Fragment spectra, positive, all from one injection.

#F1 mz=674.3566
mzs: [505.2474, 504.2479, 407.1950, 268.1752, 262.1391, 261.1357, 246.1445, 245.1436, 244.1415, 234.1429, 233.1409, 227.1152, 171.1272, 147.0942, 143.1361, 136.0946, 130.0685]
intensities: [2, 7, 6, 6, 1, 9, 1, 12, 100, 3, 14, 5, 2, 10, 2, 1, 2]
assignment: [null, null, null, null, null, null, null, null, "C9H18N5O3+", null, null, null, null, "C9H11N2+", null, null, null]
Annotation?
Ion C32H48N7O9+, likely [M+H]+ of C32H47N7O9; structure open. A better scan would help confirm this. (p = 0.86). Retention 2.4 min.
Structure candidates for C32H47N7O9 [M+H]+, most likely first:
- CC(N)C(=O)NC(C(=O)N1CCCC1C(=O)NC(Cc1ccc(O)cc1)C(=O)N1CCCC1C(=O)NC(CCC(N)=O)C(=O)O)C(C)C 37%
- something else 63%

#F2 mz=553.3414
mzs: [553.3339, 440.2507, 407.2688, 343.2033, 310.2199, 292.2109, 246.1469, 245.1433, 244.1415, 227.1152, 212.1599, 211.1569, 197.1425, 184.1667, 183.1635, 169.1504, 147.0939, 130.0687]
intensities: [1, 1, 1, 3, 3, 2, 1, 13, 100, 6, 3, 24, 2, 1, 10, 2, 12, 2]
assignment: ["precursor", null, null, null, null, null, null, null, "C9H18N5O3+", null, null, "C10H19N4O+", null, null, null, null, "C9H11N2+", null]
Identity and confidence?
Best ion formula, uncertain: C26H45N6O7+. A better scan would help confirm this. (p = 0.69). Retention 2.5 min.
Structure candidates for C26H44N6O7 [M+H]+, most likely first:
- CC(C)CC(N)C(=O)N1CCCC1C(=O)NC(C(=O)N1CCCC1C(=O)NC(CCC(N)=O)C(=O)O)C(C)C 32%
- something else 68%

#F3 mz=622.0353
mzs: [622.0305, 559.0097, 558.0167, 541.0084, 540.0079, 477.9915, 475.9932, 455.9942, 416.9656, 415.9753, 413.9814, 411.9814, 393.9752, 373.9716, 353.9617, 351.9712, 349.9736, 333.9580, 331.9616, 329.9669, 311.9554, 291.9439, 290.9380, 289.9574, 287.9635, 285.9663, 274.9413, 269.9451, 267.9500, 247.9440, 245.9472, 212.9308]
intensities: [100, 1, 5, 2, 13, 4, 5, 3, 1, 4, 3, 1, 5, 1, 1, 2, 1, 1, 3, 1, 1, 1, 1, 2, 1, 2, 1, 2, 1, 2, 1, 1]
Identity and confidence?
Reads as inorganic or metal-containing ion. (p = 0.80). Retention 1.8 min.

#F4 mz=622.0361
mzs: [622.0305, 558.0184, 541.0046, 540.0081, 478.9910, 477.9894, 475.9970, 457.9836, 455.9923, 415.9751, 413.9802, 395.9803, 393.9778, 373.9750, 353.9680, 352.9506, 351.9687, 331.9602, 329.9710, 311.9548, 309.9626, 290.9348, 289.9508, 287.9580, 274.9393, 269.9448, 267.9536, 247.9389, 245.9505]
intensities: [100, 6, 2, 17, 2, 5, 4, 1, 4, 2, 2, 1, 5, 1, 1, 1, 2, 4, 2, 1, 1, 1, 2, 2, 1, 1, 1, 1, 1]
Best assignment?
Reads as inorganic or metal-containing ion. (p = 0.80). Retention 1.2 min.

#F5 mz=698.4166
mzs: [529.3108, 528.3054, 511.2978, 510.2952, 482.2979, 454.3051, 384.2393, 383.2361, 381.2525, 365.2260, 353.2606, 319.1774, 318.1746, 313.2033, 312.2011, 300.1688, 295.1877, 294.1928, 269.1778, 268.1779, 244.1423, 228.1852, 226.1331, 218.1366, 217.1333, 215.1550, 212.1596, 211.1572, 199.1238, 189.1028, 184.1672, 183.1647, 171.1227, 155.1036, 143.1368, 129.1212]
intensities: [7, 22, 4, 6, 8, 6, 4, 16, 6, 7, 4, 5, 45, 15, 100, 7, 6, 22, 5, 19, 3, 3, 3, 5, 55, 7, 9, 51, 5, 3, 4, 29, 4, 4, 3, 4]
assignment: [null, null, null, null, null, null, null, null, null, null, null, null, null, null, null, null, null, null, null, null, null, null, null, null, null, "C14H19N2+", null, "C10H19N4O+", "C13H15N2+", null, null, null, null, null, null, null]
What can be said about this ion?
Ion C32H56N7O10+, likely [M+H]+ of C32H55N7O10; structure open. A better scan would help confirm this. (p = 0.79). Retention 2.5 min.

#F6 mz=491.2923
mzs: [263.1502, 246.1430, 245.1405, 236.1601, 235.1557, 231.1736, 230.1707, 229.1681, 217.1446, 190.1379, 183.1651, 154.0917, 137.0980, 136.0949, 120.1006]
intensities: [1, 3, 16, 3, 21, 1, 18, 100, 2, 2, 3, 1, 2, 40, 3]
assignment: [null, null, null, null, null, null, null, "C10H21N4O2+", null, null, null, null, null, null, null]
What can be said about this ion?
Best ion formula, uncertain: C25H39N4O6+. A better scan would help confirm this. (p = 0.74). Retention 2.9 min.
Structure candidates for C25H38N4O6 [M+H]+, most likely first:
- tyrosyl-l-valyl-l-prolyl-l-leucine, CC(C)CC(NC(=O)C1CCCN1C(=O)C(NC(=O)C(N)Cc1ccc(O)cc1)C(C)C)C(=O)O 29%
- CCC(C)C(NC(=O)C1CCCN1C(=O)C(NC(=O)C(N)Cc1ccc(O)cc1)C(C)C)C(=O)O (in silico) 5%
- something else 66%

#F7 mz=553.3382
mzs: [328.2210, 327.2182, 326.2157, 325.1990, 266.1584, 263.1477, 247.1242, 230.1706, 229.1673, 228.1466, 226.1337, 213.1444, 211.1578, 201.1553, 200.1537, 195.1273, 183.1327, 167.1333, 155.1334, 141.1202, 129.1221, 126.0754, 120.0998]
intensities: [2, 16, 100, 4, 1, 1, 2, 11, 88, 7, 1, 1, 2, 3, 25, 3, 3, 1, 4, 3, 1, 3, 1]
assignment: [null, null, null, null, null, null, null, null, "C10H21N4O2+", "C9H18N5O2+", null, null, null, null, null, null, null, null, null, null, null, null, null]
What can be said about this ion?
Best ion formula, uncertain: C26H45N6O7+. A better scan would help confirm this. (p = 0.64). Retention 3.1 min.

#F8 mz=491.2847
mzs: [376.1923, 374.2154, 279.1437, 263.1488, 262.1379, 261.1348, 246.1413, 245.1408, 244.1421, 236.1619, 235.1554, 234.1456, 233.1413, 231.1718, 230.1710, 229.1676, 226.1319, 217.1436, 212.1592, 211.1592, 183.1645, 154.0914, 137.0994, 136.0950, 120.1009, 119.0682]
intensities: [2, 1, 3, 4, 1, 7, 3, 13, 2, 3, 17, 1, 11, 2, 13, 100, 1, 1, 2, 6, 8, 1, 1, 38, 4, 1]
assignment: [null, null, null, null, null, null, null, null, null, null, null, null, null, null, null, "C10H21N4O2+", null, null, null, null, null, null, null, null, null, null]
Best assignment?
Tentatively tyrosyl-l-valyl-l-prolyl-l-leucine, CC(C)CC(NC(=O)C1CCCN1C(=O)C(NC(=O)C(N)Cc1ccc(O)cc1)C(C)C)C(=O)O or a related isomer (C25H38N4O6, [M+H]+). A better scan would help confirm this. (p = 0.51). Retention 2.9 min.
Structure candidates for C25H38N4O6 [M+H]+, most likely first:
- tyrosyl-l-valyl-l-prolyl-l-leucine, CC(C)CC(NC(=O)C1CCCN1C(=O)C(NC(=O)C(N)Cc1ccc(O)cc1)C(C)C)C(=O)O 33%
- CCC(C)C(NC(=O)C1CCCN1C(=O)C(NC(=O)C(N)Cc1ccc(O)cc1)C(C)C)C(=O)O (in silico) 6%
- something else 61%

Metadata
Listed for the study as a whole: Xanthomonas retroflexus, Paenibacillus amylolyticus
Acquired on: microTOF LC
Study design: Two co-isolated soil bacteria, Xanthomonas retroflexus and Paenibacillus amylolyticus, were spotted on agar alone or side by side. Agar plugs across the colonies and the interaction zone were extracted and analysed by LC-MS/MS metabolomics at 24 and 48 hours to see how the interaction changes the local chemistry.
Extract: pooled methanol, butanol and ethyl acetate
Medium: 50% tryptic soy agar
Time: 48 h
Study: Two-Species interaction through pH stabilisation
Tags: Metabolomics, Bacteria
